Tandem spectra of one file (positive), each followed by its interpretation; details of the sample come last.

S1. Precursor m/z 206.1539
64.907|0.06
77.037|0.10 [C6H5+]
79.053|0.08 [C6H7+]
84.079|0.05 [C5H10N+]
94.056|0.04
103.052|0.25
105.070|1.00 [C8H9+]
106.073|0.16
118.063|0.08
119.050|0.05 [C8H7O+ loss of C5H13N]
132.044|0.09
139.091|0.05
144.044|0.04
145.908|0.04
160.072|0.05
171.032|0.04
178.126|0.06
202.051|0.05
-> Ion formula C13H20NO+; adduct and structure open. This scan alone may not settle the call. (p = 0.98). Observed at 4.9 min.

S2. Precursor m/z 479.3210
85.028|0.24 [C4H5O2+]
95.085|0.30 [C7H11+]
96.089|0.12
97.029|0.16 [C5H5O2+]
97.098|0.12
109.027|0.32 [C6H5O2+]
109.100|0.20 [C8H13+]
123.118|0.14 [C9H15+]
127.041|0.24 [C6H7O3+]
137.132|0.32 [C10H17+]
145.048|0.46 [C6H9O4+]
151.149|0.12 [C11H19+]
172.099|0.14
207.212|0.18 [C15H27+]
225.218|0.22
369.262|1.00 [C21H37O5+]
370.267|0.26
387.273|0.22 [C21H39O6+ loss of C3H8O3]
-> Likely formula C24H46O9 ([M+H]+, ion C24H47O9+). (p = 0.77). Observed at 6.1 min.

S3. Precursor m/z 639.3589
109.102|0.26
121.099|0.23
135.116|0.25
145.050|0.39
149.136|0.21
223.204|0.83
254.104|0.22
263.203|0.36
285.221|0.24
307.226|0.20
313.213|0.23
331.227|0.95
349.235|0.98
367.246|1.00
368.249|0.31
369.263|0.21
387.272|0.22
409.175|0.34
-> Fragments with one fitting formula: 109.102 C8H13+. Formula: undetermined. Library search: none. Observed at 5.8 min.

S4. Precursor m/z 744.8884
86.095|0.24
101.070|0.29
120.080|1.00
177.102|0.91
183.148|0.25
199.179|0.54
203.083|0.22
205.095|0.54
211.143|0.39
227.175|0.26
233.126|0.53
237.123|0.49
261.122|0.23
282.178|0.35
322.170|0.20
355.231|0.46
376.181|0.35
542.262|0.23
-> Fragments with one fitting formula: 101.070 C4H9N2O+, 86.095 C5H12N+. Often a marker: 86.095 (leucine or isoleucine immonium); isomers are possible. Formula: undetermined. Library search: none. Observed at 4.3 min.

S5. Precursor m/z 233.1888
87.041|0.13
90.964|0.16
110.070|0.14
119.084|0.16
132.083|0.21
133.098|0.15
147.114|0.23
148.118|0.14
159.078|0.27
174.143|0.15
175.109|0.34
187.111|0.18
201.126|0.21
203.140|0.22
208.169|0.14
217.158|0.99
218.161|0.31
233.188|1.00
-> Ion formula probably C16H25O+. This scan alone may not settle the call. Much of the strong signal is not assigned to this ion. Observed at 4.6 min.

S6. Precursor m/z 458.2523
161.093|0.32
223.074|0.57 [C15H11O2+]
224.076|0.25
264.101|0.68
265.087|0.36
267.139|0.27 [C18H19O2+]
269.081|0.45 [C16H13O4+]
279.139|0.37 [C19H19O2+]
282.111|0.36 [C17H16NO3+]
283.131|0.32 [C18H19O3+]
296.164|0.59 [C19H22NO2+]
300.120|0.47 [C17H18NO4+]
320.164|0.74
325.141|0.95 [C20H21O4+]
338.173|0.57 [C21H24NO3+]
356.185|1.00 [C21H26NO4+]
366.167|0.48
384.180|0.33 [C22H26NO5+ loss of C4H10O]
-> Likely formula C26H35NO6 ([M+H]+, ion C26H36NO6+). (p = 0.90). Observed at 4.7 min.

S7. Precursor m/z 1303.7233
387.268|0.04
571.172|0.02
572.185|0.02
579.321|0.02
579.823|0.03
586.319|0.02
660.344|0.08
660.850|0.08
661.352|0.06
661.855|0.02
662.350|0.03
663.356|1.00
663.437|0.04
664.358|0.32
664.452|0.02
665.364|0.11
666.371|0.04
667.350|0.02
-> Ion formula probably C60H112NaO28+. This ion alone may not settle the call. Much of the strong signal is not assigned to this ion. Observed at 6.2 min.

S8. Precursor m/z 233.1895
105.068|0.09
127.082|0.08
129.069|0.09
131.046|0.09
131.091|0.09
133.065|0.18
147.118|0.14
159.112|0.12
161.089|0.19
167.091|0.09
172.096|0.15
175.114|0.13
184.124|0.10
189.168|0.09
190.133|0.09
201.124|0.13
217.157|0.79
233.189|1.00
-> Ion formula probably C16H25O+. Observed at 5.1 min.

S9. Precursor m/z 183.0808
77.039|0.13 [C6H5+ phenyl]
82.039|0.02
86.973|0.01
97.968|0.02
104.929|0.01
104.960|0.01
105.033|1.00 [C7H5O+ benzoyl]
105.072|0.01
106.037|0.10
113.963|0.01
120.021|0.01
123.090|0.02
139.091|0.01
140.964|0.01
146.031|0.01
147.039|0.02
148.051|0.01
165.071|0.02
-> [M+H]+ of C13H10O, probably Benzophenone, O=C(c1ccccc1)c1ccccc1. Likely class: Benzene and substituted derivatives. (p = 0.85). Observed at 5.8 min.
Structure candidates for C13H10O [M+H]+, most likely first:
Benzophenone, O=C(c1ccccc1)c1ccccc1, p=0.85
other, p=0.15

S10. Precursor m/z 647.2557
176.992|0.35 [C3H7NaO5P+]
195.002|0.33 [C3H9NaO6P+]
251.028|0.09
256.957|0.35
269.039|0.30
274.966|0.08
290.932|0.06 [C4H5O11P2+]
299.258|0.90 [C18H35O3+]
300.261|0.20
330.996|0.27
349.006|0.85
401.205|0.06
419.215|0.06
423.041|0.09
437.194|0.08
493.253|0.24
555.206|0.08
647.255|1.00 [precursor]
-> Likely formula C24H50O14P2 ([M+Na]+, ion C24H50NaO14P2+). (p = 0.78). Observed at 6.0 min.
Structure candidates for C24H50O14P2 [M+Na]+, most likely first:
CCC(C)CCCCCCCCCCC(=O)OCC(O)COP(=O)(O)OCC(O)COP(=O)(O)OCC(O)CO (in silico), p=0.07
CCCCCCCCCCCCCCC(=O)OCC(O)COP(=O)(O)OCC(O)COP(=O)(O)OCC(O)CO (in silico), p=0.03
other, p=0.90

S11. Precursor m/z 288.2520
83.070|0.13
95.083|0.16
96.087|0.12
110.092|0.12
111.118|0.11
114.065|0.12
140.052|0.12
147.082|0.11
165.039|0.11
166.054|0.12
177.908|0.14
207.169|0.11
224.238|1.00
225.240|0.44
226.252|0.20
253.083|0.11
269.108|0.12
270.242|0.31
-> Ion formula probably C16H34NO3+. Much of the strong signal is not assigned to this ion. Observed at 5.3 min.

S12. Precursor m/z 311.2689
95.049|0.13 [C6H7O+]
99.062|0.12
113.107|0.17 [C6H13N2+]
114.091|0.63 [C6H12NO+]
124.115|0.15
129.070|0.13 [C10H9+]
130.982|0.13
138.124|0.14
160.069|0.17
180.175|0.21 [C12H22N+]
181.175|0.15
197.200|0.23 [C12H25N2+]
197.248|0.14
198.186|0.52 [C12H24NO+]
256.042|0.14
293.258|1.00 [C18H33N2O+ loss of H2O]
294.259|0.15
311.268|0.42 [precursor]
-> Ion formula probably C18H35N2O2+. This scan alone may not settle the call. (p = 0.72). Observed at 4.9 min.

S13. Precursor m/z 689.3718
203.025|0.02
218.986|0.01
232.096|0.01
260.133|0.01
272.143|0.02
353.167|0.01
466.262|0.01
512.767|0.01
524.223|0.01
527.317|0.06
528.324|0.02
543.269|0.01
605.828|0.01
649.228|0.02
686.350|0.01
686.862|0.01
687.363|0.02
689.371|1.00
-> Neutral losses: C6H10O5 to 527.317. Formula: undetermined. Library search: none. Observed at 6.4 min.

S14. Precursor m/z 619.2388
116.069|0.35
125.989|0.17
217.133|0.38 [C13H17N2O+]
232.062|0.76
245.127|0.21
260.058|0.49
263.135|0.15
329.113|0.23
331.950|0.18
357.108|1.00
358.109|0.32
393.968|0.24
413.973|0.17
455.982|0.21
475.991|0.33
477.989|0.17
540.004|0.82
558.011|0.40
-> Likely formula C29H38N4O9S ([M+H]+, ion C29H39N4O9S+). (p = 0.76). Observed at 4.3 min.

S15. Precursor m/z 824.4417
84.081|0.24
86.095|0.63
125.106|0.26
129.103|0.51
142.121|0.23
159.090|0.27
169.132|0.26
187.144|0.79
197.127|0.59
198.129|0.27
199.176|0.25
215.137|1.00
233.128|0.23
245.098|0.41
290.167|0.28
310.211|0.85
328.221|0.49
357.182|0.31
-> Fragments with one fitting formula: 86.095 C5H12N+, 84.081 C5H10N+. Often a marker: 86.095 (leucine or isoleucine immonium), 84.081 (lysine or pipecolate immonium); isomers are possible. Formula: undetermined. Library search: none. Observed at 5.5 min.

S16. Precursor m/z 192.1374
59.971|0.10
87.041|0.12
91.054|0.88 [C7H7+]
100.077|0.11 [C5H10NO+ loss of C7H8]
107.072|0.12
107.927|0.15
109.062|0.10
111.007|0.09
116.953|0.10
119.049|1.00 [C8H7O+ loss of C4H11N]
121.033|0.11
121.062|0.10
133.104|0.12
134.061|0.10 [C8H8NO+ loss of C4H10]
147.032|0.10
149.083|0.10
150.089|0.14
157.020|0.10
-> Tentatively DEET, CCN(CC)C(=O)c1cccc(C)c1 (C12H17NO, [M+H]+). Likely class: Benzene and substituted derivatives. (p = 0.57). Observed at 5.2 min.
Structure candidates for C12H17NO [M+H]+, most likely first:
DEET, CCN(CC)C(=O)c1cccc(C)c1, p=0.57
other, p=0.43

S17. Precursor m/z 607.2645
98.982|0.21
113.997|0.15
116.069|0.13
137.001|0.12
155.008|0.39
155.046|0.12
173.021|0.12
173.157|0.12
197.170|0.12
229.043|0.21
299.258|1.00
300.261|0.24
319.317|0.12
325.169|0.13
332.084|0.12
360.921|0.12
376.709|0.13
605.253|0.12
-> Ion formula probably C24H49O13P2+. This scan alone may not settle the call. Observed at 6.0 min.

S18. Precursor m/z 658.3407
86.094|0.14
120.080|0.28 [C8H10N+]
127.051|0.10 [C5H7N2O2+]
129.103|0.17 [C6H13N2O+]
141.100|0.12
183.147|0.20
197.126|0.14
199.104|0.09 [C4H15N4O5+]
200.091|0.12
212.101|0.09
215.138|0.09 [C10H19N2O3+]
229.154|0.22 [C11H21N2O3+]
263.137|0.56
264.140|0.13
299.156|0.11
360.189|1.00
361.193|0.31
641.219|0.10
-> Likely formula C33H47N5O9 ([M+H]+, ion C33H48N5O9+). This scan alone may not settle the call. (p = 0.72). Observed at 4.3 min.

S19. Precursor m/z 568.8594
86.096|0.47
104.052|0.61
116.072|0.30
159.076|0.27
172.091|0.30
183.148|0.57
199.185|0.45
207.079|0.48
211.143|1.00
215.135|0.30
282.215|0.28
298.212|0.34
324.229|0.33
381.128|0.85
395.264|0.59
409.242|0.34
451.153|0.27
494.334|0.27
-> Fragments with one fitting formula: 116.072 C5H10NO2+, 86.096 C5H12N+. Often a marker: 86.096 (leucine or isoleucine immonium); isomers are possible. Formula: undetermined. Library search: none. Observed at 4.8 min.

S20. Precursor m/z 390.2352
105.070|0.09 [C8H9+]
118.066|0.07 [C8H8N+]
120.079|0.28
129.072|0.09
130.066|0.11 [C9H8N+]
132.080|0.56 [C9H10N+]
149.023|0.10 [C8H5O3+]
171.120|0.09
174.126|0.07 [C12H16N+]
178.081|0.10 [C5H12N3O4+]
188.142|1.00
189.145|0.18
231.144|0.16
245.164|0.18 [C15H21N2O+]
273.155|0.11
277.153|0.44 [C15H21N2O3+]
278.155|0.12
309.143|0.09
-> Ion formula probably C21H32N3O4+. (p = 0.78). Observed at 4.5 min.

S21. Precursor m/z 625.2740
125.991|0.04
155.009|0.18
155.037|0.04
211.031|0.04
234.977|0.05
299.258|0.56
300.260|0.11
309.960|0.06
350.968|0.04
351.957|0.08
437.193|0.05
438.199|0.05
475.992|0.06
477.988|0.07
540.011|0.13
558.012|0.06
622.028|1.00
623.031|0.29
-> Likely formula C24H50O14P2 ([M+H]+, ion C24H51O14P2+). Much of the strong signal is not assigned to this ion. Observed at 6.3 min.

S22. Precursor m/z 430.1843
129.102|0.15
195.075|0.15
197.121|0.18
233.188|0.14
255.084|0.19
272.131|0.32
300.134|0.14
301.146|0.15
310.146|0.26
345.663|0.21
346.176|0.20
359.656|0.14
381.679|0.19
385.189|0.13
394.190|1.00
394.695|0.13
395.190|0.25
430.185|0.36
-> Formula: undetermined. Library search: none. Observed at 4.6 min.

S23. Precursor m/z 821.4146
120.080|0.16 [C8H10N+]
155.080|0.35
156.085|0.17
183.147|0.19
211.142|0.13
213.085|0.19
310.136|0.17
337.220|0.31
338.229|0.13
365.220|0.23
429.209|0.22
457.203|0.27
458.212|0.12
577.297|0.40
578.292|0.15
793.421|0.37 [C40H57N8O9+ loss of CO]
794.417|0.34 [C40H56N7O10+ loss of HCN]
821.414|1.00 [precursor]
-> Likely formula C41H56N8O10 ([M+H]+, ion C41H57N8O10+). (p = 0.74). Observed at 4.6 min.

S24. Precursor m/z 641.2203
120.081|0.07 [C8H10N+]
173.122|0.05
188.070|0.06
202.053|0.04
211.148|0.04
229.151|0.07 [C9H22N2NaO3+]
285.085|0.05
285.119|0.14
357.110|0.05
382.173|0.19
383.176|0.04
397.102|0.08
416.157|0.06
498.166|0.07
513.211|0.19
544.167|0.16
545.170|0.07
641.223|1.00 [precursor]
-> Likely formula C29H38N4O9S ([M+Na]+, ion C29H38N4NaO9S+). This ion alone may not settle the call. (p = 0.71). Observed at 4.4 min.

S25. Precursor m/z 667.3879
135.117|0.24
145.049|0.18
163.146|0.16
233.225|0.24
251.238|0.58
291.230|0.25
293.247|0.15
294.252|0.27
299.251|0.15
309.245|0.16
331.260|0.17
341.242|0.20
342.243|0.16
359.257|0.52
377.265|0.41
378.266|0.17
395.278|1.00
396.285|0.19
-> Formula: undetermined. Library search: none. Observed at 6.4 min.

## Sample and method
Source given for the study: environmental samples
Instrument: maXis
Preparation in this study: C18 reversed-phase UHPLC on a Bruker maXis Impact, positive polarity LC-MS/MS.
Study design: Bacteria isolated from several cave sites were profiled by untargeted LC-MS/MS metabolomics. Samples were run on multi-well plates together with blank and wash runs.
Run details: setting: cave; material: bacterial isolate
Study: Cave Bacteria Metabolic Profiling
Keywords: Cave Bacteria
